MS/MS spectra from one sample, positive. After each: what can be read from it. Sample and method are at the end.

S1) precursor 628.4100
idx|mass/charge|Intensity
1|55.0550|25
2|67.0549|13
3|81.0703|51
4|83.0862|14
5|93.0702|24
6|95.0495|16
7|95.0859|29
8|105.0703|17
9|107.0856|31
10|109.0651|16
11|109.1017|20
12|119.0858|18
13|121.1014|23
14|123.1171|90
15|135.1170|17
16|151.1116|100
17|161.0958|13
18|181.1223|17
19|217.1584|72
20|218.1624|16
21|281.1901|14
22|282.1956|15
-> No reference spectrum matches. No formula scored well. By mass alone: 151.1116 C10H15O+, 135.1170 C10H15+, 123.1171 C9H15+, 121.1014 C9H13+, 119.0858 C9H11+, 109.1017 C8H13+, 109.0651 C7H9O+, 107.0856 C8H11+, 105.0703 C8H9+, 95.0859 C7H11+, 95.0495 C6H7O+, 93.0702 C7H9+, 83.0862 C6H11+, 81.0703 C6H9+, 67.0549 C5H7+. Retention 9.7 min.

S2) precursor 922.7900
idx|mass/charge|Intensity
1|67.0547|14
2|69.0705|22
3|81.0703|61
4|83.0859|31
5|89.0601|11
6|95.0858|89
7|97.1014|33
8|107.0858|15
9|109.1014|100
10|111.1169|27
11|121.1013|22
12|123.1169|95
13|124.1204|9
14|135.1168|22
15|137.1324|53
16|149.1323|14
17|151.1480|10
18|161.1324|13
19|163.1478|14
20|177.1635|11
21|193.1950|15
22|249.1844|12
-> Ion formula probably C60H105O6+. The selected precursor is its M+1 isotope peak. (p = 0.81). Retention 8.2 min.

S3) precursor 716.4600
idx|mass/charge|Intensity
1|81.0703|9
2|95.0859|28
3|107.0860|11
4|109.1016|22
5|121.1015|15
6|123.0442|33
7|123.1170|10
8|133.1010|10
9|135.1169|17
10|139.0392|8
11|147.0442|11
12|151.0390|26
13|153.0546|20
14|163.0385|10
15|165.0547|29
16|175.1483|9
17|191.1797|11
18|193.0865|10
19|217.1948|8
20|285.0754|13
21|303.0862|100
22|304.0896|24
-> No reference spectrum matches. No formula scored well. By mass alone: 153.0546 C8H9O3+, 139.0392 C7H7O3+, 135.1169 C10H15+, 133.1010 C10H13+, 123.1170 C9H15+, 123.0442 C7H7O2+, 121.1015 C9H13+, 109.1016 C8H13+, 107.0860 C8H11+, 95.0859 C7H11+, 81.0703 C6H9+. Retention 7.2 min.

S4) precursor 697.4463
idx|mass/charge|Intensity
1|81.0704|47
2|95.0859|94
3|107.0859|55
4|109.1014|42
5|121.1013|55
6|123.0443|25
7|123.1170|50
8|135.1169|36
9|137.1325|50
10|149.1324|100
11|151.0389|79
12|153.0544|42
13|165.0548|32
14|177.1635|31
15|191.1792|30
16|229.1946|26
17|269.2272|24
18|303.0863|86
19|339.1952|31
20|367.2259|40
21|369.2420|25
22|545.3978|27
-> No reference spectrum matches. No formula scored well. By mass alone: 153.0544 C8H9O3+, 149.1324 C11H17+, 137.1325 C10H17+, 135.1169 C10H15+, 123.1170 C9H15+, 123.0443 C7H7O2+, 121.1013 C9H13+, 109.1014 C8H13+, 107.0859 C8H11+, 95.0859 C7H11+, 81.0704 C6H9+. Retention 7.2 min.

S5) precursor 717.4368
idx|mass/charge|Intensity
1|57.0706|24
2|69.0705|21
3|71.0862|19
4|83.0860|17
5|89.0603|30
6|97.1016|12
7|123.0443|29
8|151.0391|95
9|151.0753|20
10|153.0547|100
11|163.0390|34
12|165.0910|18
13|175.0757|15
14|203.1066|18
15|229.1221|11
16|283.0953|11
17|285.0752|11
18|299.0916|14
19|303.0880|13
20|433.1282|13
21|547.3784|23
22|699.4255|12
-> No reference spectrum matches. No formula scored well. By mass alone: 153.0547 C8H9O3+, 123.0443 C7H7O2+, 97.1016 C7H13+, 89.0603 C4H9O2+, 83.0860 C6H11+, 69.0705 C5H9+. Retention 7.4 min.

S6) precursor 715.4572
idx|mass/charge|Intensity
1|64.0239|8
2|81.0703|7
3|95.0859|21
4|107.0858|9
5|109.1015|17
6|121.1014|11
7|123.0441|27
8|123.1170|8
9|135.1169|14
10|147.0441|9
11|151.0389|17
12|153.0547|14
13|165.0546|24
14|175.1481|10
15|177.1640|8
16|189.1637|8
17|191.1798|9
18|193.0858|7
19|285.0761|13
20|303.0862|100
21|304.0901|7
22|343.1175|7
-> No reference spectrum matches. No formula scored well. By mass alone: 153.0547 C8H9O3+, 135.1169 C10H15+, 123.1170 C9H15+, 123.0441 C7H7O2+, 121.1014 C9H13+, 109.1015 C8H13+, 107.0858 C8H11+, 95.0859 C7H11+, 81.0703 C6H9+. Retention 7.2 min.

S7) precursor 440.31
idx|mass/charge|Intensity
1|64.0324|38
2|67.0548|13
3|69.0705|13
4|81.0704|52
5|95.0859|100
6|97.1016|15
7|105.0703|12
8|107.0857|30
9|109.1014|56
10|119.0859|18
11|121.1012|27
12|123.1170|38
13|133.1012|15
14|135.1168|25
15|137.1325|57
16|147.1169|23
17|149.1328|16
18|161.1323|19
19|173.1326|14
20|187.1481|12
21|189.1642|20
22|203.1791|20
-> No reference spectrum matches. No formula scored well. By mass alone: 173.1326 C13H17+, 161.1323 C12H17+, 149.1328 C11H17+, 147.1169 C11H15+, 137.1325 C10H17+, 135.1168 C10H15+, 133.1012 C10H13+, 123.1170 C9H15+, 121.1012 C9H13+, 119.0859 C9H11+, 109.1014 C8H13+, 107.0857 C8H11+, 105.0703 C8H9+, 97.1016 C7H13+, 95.0859 C7H11+, 81.0704 C6H9+, 69.0705 C5H9+, 67.0548 C5H7+. Retention 7.6 min.

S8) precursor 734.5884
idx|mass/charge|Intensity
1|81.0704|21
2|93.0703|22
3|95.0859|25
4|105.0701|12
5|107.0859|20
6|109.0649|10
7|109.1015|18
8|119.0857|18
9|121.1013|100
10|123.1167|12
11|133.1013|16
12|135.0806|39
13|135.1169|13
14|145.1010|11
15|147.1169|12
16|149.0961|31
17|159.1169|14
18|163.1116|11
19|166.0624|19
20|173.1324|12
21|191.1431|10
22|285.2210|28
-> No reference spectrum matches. No formula scored well. By mass alone: 173.1324 C13H17+, 163.1116 C11H15O+, 159.1169 C12H15+, 149.0961 C10H13O+, 147.1169 C11H15+, 145.1010 C11H13+, 135.1169 C10H15+, 135.0806 C9H11O+, 133.1013 C10H13+, 123.1167 C9H15+, 121.1013 C9H13+, 119.0857 C9H11+, 109.1015 C8H13+, 109.0649 C7H9O+, 107.0859 C8H11+, 105.0701 C8H9+, 95.0859 C7H11+, 93.0703 C7H9+, 81.0704 C6H9+. Retention 8.9 min.

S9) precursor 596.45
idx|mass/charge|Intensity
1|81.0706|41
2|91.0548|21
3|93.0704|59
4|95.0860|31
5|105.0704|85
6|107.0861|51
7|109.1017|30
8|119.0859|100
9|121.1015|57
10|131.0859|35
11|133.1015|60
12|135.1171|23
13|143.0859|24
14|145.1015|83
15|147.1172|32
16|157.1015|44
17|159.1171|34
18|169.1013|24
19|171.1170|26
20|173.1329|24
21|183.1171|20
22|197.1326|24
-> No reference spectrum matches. No formula scored well. By mass alone: 173.1329 C13H17+, 171.1170 C13H15+, 169.1013 C13H13+, 159.1171 C12H15+, 157.1015 C12H13+, 147.1172 C11H15+, 145.1015 C11H13+, 143.0859 C11H11+, 135.1171 C10H15+, 133.1015 C10H13+, 131.0859 C10H11+, 121.1015 C9H13+, 119.0859 C9H11+, 109.1017 C8H13+, 107.0861 C8H11+, 105.0704 C8H9+, 95.0860 C7H11+, 93.0704 C7H9+, 91.0548 C7H7+, 81.0706 C6H9+. Retention 9.0 min.

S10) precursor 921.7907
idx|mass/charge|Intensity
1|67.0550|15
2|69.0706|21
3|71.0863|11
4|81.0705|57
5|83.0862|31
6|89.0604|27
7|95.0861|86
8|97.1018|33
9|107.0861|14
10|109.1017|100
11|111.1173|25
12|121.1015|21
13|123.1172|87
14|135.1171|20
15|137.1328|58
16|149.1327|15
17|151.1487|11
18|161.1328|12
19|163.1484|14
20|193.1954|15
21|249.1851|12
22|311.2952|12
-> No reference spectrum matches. No formula scored well. By mass alone: 163.1484 C12H19+, 161.1328 C12H17+, 151.1487 C11H19+, 149.1327 C11H17+, 137.1328 C10H17+, 135.1171 C10H15+, 123.1172 C9H15+, 121.1015 C9H13+, 111.1173 C8H15+, 109.1017 C8H13+, 107.0861 C8H11+, 97.1018 C7H13+, 95.0861 C7H11+, 89.0604 C4H9O2+, 83.0862 C6H11+, 81.0705 C6H9+. Retention 8.2 min.

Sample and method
Source: Euphorbiaceae
Instrument: Q-Exactive Plus
Study design: Crude ethyl acetate extracts of many endemic New Caledonian Euphorbiaceae plant specimens were profiled by untargeted LC-MS/MS for biodiversity and natural product discovery. Each run is a different specimen extract.
Preparation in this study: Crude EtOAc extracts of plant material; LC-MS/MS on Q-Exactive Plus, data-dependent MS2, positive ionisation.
Setting: New Caledonia
Extract: ethyl acetate
Material: plant crude extract
Method: Q-Exactive Plus, ddMS2, positive mode
Dataset: New Caledonian Euphorbiaceae part2
Repository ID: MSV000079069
